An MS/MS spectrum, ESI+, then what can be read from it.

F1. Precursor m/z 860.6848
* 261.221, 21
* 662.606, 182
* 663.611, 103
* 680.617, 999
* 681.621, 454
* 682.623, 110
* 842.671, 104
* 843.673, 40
Losses from the precursor: H2O to 842.671, C6H12O6 to 680.617. No confident formula. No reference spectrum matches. Retention 1020 s.

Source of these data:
Acquired on: Maxis II q-TOF
Preparation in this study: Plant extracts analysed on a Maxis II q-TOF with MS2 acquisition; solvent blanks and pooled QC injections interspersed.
This injection: run type: pooled QC
Title: Various plant parts
Tags: Euphorbia, LC-MS
Repository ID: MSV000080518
